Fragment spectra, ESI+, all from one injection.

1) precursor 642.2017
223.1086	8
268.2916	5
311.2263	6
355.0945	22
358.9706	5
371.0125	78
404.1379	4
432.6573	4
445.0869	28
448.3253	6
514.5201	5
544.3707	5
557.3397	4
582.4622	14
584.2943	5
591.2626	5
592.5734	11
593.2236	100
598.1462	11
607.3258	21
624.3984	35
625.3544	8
Tentative composition C28H36NO16+. A better scan would help confirm this. tR 43.1 min.

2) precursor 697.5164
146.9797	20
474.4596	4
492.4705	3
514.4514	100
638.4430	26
Mass differences fit C3H9N to 638.4430. Formula candidates: C42H69N2O6+ (score 0.17, explains 87%). tR 45.5 min.

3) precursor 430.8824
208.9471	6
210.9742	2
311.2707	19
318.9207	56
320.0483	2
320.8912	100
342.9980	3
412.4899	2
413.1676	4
Reads as inorganic or metal-containing ion. A better scan would help confirm this. Confidence 0.78. tR 42.9 min.

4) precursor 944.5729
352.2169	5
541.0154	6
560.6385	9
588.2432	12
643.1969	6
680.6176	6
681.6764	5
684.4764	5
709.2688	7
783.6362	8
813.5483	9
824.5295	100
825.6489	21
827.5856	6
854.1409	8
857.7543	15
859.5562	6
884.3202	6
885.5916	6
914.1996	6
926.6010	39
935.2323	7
Tentative composition C52H82NO14+. A better scan would help confirm this. Confidence 0.72. tR 42.5 min.
Chance of each structure for C52H81NO14 [M+H]+: COC1CC(CC(C)C2CC(=O)C(C)C=C(C)C(O)C(OC)C(=O)C(C)CC(C)C=CC=CC=C(C)C(O)CC3CCC(C)C(O)(O3)C(=O)C(=O)N3CCCCC3C(=O)O2)CCC1OCCO, p=0.09 | COC1CC(CC(C)C2CC(=O)C(C)C=C(C)C(O)C(OC)C(=O)C(C)CC(C)C=CC=CC=C(C)C(OCCO)CC3CCC(C)C(O)(O3)C(=O)C(=O)N3CCCCC3C(=O)O2)CCC1O, p=0.04 | COC1CC2CCC(C)C(O)(O2)C(=O)C(=O)N2CCCCC2C(=O)OC(C(C)CC2CCC(OCCO)C(OC)C2)CC(=O)C(C)C=C(C)C(O)C(O)C(=O)C(C)CC(C)C=CC=CC=C1C, p=0.03 | not listed, p=0.84
Peak formulas, by exact mass: 859.5562 C49H79O12+ (loss of C3H3NO2) | 824.5295 C48H74NO10+ | 813.5483 C48H77O10+ | 588.2432 C30H38NO11+

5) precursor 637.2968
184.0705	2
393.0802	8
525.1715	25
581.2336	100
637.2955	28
Mass differences fit C4H8 to 581.2336. Formula candidates: C34H46NaO10+ (score 0.26, explains 100%). tR 41.6 min.

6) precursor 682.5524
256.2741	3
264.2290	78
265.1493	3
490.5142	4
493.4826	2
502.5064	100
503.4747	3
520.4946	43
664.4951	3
Reads as inorganic or metal-containing ion. A better scan would help confirm this. Confidence 0.78. tR 41.8 min.

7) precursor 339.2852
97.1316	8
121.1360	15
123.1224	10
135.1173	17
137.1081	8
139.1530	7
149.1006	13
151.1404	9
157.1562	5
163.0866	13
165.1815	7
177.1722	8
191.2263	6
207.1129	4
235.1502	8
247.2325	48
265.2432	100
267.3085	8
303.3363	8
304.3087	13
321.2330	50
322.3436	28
Fragments with one fitting formula: 137.1081 C8H13N2+, 135.1173 C10H15+. tR 44.1 min.

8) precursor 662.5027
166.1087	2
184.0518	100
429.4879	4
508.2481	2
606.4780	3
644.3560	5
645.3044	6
Formula candidates: C36H72NO7S+ (score 0.09, explains 49%). tR 45.8 min.

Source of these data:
Sample origin: Homo sapiens
Acquired on: LTQ Orbitrap Velos
Run details: treatment: pandemic H1N1 influenza virus (Cal04); method: lipidomics LC-MS/MS, positive mode, C18 column, LTQ Orbitrap Velos; strain: Calu-3; material: cultured lung cells, lipid extract; extract: MPLEx chloroform/methanol, organic phase (lipids); time: 36 h
Project: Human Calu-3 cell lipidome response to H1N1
Tags: omics, lipidomics, H7N9
